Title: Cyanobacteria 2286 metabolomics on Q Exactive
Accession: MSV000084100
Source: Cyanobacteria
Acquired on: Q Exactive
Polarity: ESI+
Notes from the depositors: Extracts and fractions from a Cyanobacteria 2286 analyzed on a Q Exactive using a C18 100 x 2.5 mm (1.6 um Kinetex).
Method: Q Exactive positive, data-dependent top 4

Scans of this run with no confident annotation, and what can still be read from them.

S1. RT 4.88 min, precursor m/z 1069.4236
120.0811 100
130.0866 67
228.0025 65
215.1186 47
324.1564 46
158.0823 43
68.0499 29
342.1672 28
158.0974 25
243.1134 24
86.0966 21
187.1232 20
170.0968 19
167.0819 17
Low-mass fragments fit 170.0968 C12H12N+, 158.0974 C11H12N+, 158.0823 C7H12NO3+, 120.0811 C8H10N+, 86.0966 C5H12N+, 68.0499 C4H6N+. Commonly read as 120.0811 (phenylalanine immonium), 86.0966 (leucine or isoleucine immonium), though other structures fit.

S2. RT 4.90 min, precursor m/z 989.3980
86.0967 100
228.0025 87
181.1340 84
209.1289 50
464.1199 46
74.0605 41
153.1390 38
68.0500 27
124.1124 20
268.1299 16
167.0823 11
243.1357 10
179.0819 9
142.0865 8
Low-mass fragments fit 153.1390 C9H17N2+, 124.1124 C8H14N+, 86.0967 C5H12N+, 74.0605 C3H8NO+, 68.0500 C4H6N+. Commonly read as 86.0967 (leucine or isoleucine immonium), though other structures fit.

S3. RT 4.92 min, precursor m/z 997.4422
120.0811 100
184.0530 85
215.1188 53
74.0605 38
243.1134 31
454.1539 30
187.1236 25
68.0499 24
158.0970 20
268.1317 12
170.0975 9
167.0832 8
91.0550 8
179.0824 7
Low-mass fragments fit 170.0975 C12H12N+, 158.0970 C11H12N+, 120.0811 C8H10N+, 91.0550 C7H7+, 74.0605 C3H8NO+, 68.0499 C4H6N+. Commonly read as 120.0811 (phenylalanine immonium), though other structures fit.

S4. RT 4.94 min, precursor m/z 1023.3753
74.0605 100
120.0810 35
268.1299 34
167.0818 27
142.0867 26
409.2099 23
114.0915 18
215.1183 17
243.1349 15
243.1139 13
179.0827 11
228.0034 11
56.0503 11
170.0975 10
Low-mass fragments fit 170.0975 C12H12N+, 120.0810 C8H10N+, 74.0605 C3H8NO+, 56.0503 C3H6N+. Commonly read as 120.0810 (phenylalanine immonium), though other structures fit.

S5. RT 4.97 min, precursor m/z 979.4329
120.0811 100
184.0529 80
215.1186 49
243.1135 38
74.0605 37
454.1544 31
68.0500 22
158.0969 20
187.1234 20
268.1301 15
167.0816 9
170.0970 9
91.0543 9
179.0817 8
Low-mass fragments fit 170.0970 C12H12N+, 158.0969 C11H12N+, 120.0811 C8H10N+, 91.0543 C7H7+, 74.0605 C3H8NO+, 68.0500 C4H6N+. Commonly read as 120.0811 (phenylalanine immonium), though other structures fit.

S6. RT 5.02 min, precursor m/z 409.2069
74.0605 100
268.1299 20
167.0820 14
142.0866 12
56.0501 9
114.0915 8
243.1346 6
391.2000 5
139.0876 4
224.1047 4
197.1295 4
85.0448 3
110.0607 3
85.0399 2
Formula candidates: C19H29N4O6+ 0.11. Low-mass fragments fit 74.0605 C3H8NO+, 56.0501 C3H6N+.

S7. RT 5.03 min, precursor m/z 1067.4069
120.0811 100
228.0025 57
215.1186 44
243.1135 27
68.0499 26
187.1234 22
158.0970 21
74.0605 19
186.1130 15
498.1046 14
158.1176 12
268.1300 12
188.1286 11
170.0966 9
Low-mass fragments fit 170.0966 C12H12N+, 158.0970 C11H12N+, 120.0811 C8H10N+, 74.0605 C3H8NO+, 68.0499 C4H6N+. Commonly read as 120.0811 (phenylalanine immonium), though other structures fit.

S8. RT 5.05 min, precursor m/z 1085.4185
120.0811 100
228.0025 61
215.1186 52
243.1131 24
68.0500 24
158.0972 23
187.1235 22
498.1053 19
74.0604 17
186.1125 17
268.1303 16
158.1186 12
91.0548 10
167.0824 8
Low-mass fragments fit 158.1186 C8H16NO2+, 158.0972 C11H12N+, 120.0811 C8H10N+, 91.0548 C7H7+, 74.0604 C3H8NO+, 68.0500 C4H6N+. Commonly read as 120.0811 (phenylalanine immonium), though other structures fit.

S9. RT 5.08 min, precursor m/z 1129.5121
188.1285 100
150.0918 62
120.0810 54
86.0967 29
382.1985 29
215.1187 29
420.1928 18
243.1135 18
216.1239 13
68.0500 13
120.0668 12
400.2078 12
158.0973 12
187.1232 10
Low-mass fragments fit 158.0973 C11H12N+, 120.0810 C8H10N+, 120.0668 C4H10NO3+, 86.0967 C5H12N+, 68.0500 C4H6N+. Commonly read as 120.0810 (phenylalanine immonium), 86.0967 (leucine or isoleucine immonium), though other structures fit.

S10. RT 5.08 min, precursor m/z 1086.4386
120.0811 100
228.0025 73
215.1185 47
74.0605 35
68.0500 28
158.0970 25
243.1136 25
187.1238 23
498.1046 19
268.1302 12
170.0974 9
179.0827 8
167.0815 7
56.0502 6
Low-mass fragments fit 170.0974 C12H12N+, 158.0970 C11H12N+, 120.0811 C8H10N+, 74.0605 C3H8NO+, 68.0500 C4H6N+, 56.0502 C3H6N+. Commonly read as 120.0811 (phenylalanine immonium), though other structures fit.

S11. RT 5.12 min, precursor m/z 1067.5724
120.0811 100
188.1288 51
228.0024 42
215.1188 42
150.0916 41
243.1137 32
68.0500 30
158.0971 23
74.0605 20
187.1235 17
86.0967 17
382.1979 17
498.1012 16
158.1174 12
Low-mass fragments fit 158.0971 C11H12N+, 120.0811 C8H10N+, 86.0967 C5H12N+, 74.0605 C3H8NO+, 68.0500 C4H6N+. Commonly read as 120.0811 (phenylalanine immonium), 86.0967 (leucine or isoleucine immonium), though other structures fit.

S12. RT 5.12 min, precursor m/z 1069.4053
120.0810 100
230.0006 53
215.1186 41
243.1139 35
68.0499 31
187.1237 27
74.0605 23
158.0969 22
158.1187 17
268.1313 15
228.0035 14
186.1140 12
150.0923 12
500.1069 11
Low-mass fragments fit 158.1187 C8H16NO2+, 158.0969 C11H12N+, 150.0923 C9H12NO+, 120.0810 C8H10N+, 74.0605 C3H8NO+, 68.0499 C4H6N+. Commonly read as 120.0810 (phenylalanine immonium), though other structures fit.

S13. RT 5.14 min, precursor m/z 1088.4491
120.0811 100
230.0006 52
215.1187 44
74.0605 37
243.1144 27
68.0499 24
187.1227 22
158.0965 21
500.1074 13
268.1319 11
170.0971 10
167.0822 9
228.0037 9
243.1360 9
Low-mass fragments fit 170.0971 C12H12N+, 158.0965 C11H12N+, 120.0811 C8H10N+, 74.0605 C3H8NO+, 68.0499 C4H6N+. Commonly read as 120.0811 (phenylalanine immonium), though other structures fit.

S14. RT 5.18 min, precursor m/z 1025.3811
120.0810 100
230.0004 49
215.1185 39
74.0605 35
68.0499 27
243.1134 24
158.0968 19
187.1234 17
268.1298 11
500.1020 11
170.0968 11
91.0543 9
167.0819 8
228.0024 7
Low-mass fragments fit 170.0968 C12H12N+, 158.0968 C11H12N+, 120.0810 C8H10N+, 91.0543 C7H7+, 74.0605 C3H8NO+, 68.0499 C4H6N+. Commonly read as 120.0810 (phenylalanine immonium), though other structures fit.

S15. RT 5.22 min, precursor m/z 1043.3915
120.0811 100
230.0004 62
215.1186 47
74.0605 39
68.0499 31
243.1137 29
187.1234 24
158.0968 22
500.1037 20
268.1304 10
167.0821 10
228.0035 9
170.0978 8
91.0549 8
Low-mass fragments fit 170.0978 C12H12N+, 158.0968 C11H12N+, 120.0811 C8H10N+, 91.0549 C7H7+, 74.0605 C3H8NO+, 68.0499 C4H6N+. Commonly read as 120.0811 (phenylalanine immonium), though other structures fit.

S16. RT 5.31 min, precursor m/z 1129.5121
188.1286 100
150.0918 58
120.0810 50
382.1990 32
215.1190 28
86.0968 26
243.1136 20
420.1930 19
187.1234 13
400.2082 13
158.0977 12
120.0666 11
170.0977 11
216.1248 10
Low-mass fragments fit 170.0977 C12H12N+, 158.0977 C11H12N+, 120.0810 C8H10N+, 120.0666 C4H10NO3+, 86.0968 C5H12N+. Commonly read as 120.0810 (phenylalanine immonium), 86.0968 (leucine or isoleucine immonium), though other structures fit.

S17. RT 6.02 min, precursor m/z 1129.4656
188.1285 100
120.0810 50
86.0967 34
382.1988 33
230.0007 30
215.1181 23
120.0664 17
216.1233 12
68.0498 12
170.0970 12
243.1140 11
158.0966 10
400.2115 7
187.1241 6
Low-mass fragments fit 170.0970 C12H12N+, 158.0966 C11H12N+, 120.0810 C8H10N+, 120.0664 C4H10NO3+, 86.0967 C5H12N+, 68.0498 C4H6N+. Commonly read as 120.0810 (phenylalanine immonium), 86.0967 (leucine or isoleucine immonium), though other structures fit.

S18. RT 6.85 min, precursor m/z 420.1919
150.0917 100 C9H12NO+
215.1188 28 C13H15N2O+
68.0502 27 C4H6N+
120.0817 19 C8H10N+
240.8394 8
91.8707 8
241.9276 7
115.9727 6
288.7021 6
55.0027 5
Ion formula probably C24H26N3O4+. Estimated probability 0.70.
Candidates for C24H25N3O4 [M+H]+, with the chance of each: CN1C(=O)C(Cc2ccccc2)NC(=O)C2CC=CN2C(=O)C1Cc1ccc(O)cc1 (in silico), p=0.16 | not listed, p=0.84

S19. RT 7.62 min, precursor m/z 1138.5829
70.0656 100 C4H8N+
140.1075 48 C8H14NO+
168.1023 43 C9H14NO2+
436.2484 8
334.1781 8
223.1437 7 C12H19N2O2+
975.3781 6
1110.5477 5 C57H76N9O14+ (C2H4 lost)
266.0421 5
181.0980 4 C9H13N2O2+
180.8830 4
Ion formula probably C59H80N9O14+. Estimated probability 0.53.

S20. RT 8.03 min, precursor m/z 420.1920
150.0918 100 C9H12NO+
215.1182 25 C13H15N2O+
120.0810 22 C8H10N+
68.0500 14 C4H6N+
187.1246 5
243.1146 4 C14H15N2O2+ (C10H11NO2 lost)
70.0659 3
91.8650 2
135.0682 2
Likely formula C24H25N3O4 ([M+H]+, ion C24H26N3O4+). Estimated probability 0.70.
Candidates for C24H25N3O4 [M+H]+, with the chance of each: CN1C(=O)C(Cc2ccccc2)NC(=O)C2CC=CN2C(=O)C1Cc1ccc(O)cc1 (in silico), p=0.16 | not listed, p=0.84

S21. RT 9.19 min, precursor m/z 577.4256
81.0702 100 C6H9+
577.4279 98 C38H57O4+ (precursor)
95.0858 73 C7H11+
93.0702 66 C7H9+
117.0701 65 C9H9+
91.0545 65 C7H7+
145.1014 64 C11H13+
67.0548 64 C5H7+
119.0858 63 C9H11+
131.0860 63 C10H11+
105.0703 62 C8H9+
133.1016 52 C10H13+
79.0546 50 C6H7+
159.1175 50 C12H15+
Ion formula probably C38H57O4+.

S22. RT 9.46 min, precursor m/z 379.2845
347.2591 100 C22H35O3+ (CH4O lost)
135.0807 22 C9H11O+
69.0703 20 C5H9+
379.2866 19 C23H39O4+ (precursor)
107.0861 18 C8H11+
177.1284 15 C12H17O+
165.0920 11 C10H13O2+
93.0704 10 C7H9+
81.0705 10 C6H9+
209.1549 9 C13H21O2+ (C10H18O2 lost)
181.1597 8 C12H21O+ (C11H18O3 lost)
57.0707 8 C4H9+
109.0656 7 C7H9O+
85.0654 7 C5H9O+
Likely formula C23H38O4 ([M+H]+, ion C23H39O4+). Estimated probability 0.81.

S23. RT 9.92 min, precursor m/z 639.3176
503.2447 100
565.2461 60 C33H33N4O5+ (C4H10O lost)
639.3194 51 C37H43N4O6+ (precursor)
595.3265 43 C36H43N4O4+ (CO2 lost)
521.2596 21 C34H35NO4+•
477.2676 19 C31H33N4O+ (C6H10O5 lost)
465.2332 14 C34H29N2+ (C3H14N2O6 lost)
488.2262 10
421.2427 10
473.2023 9
420.2329 8 C30H30NO+
578.5327 8
538.2585 7 C34H36NO5+ (C3H7N3O lost)
636.6158 6
Ion formula probably C37H43N4O6+. This scan alone may not settle the call. Estimated probability 0.62.

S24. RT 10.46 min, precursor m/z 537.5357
282.2801 100 C18H36NO+
281.2971 24 C18H37N2+
299.3079 22 C18H39N2O+
91.8650 14
364.4249 10
229.7830 9
323.2151 8
236.0130 8
175.8137 7
71.9441 7
Tentatively N-[2-(hexadecanoylamino)ethyl]hexadecanamide, CCCCCCCCCCCCCCCC(=O)NCCNC(=O)CCCCCCCCCCCCCCC or a related isomer (C34H68N2O2, [M+H]+). Likely class: Fatty Acyls. This scan alone may not settle the call. Estimated probability 0.68.
Candidates for C34H68N2O2 [M+H]+, with the chance of each: N-[2-(hexadecanoylamino)ethyl]hexadecanamide, CCCCCCCCCCCCCCCC(=O)NCCNC(=O)CCCCCCCCCCCCCCC, p=0.68 | 2-hexyl-N-[2-(2-hexyldecanoylamino)ethyl]decanamide, CCCCCCCCC(CCCCCC)C(=O)NCCNC(=O)C(CCCCCC)CCCCCCCC, p=0.04 | not listed, p=0.28

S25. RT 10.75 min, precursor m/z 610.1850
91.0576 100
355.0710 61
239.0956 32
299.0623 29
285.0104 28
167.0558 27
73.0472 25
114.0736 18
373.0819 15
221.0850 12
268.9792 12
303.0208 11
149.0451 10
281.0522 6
Likely siloxane background ion. Estimated probability 0.95.

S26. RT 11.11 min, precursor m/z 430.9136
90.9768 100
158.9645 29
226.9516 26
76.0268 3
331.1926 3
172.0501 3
Likely inorganic or metal-containing ion. Estimated probability 0.80.

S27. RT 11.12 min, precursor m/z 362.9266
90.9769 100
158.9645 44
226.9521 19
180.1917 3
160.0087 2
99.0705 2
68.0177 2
Likely inorganic or metal-containing ion. Estimated probability 0.80.
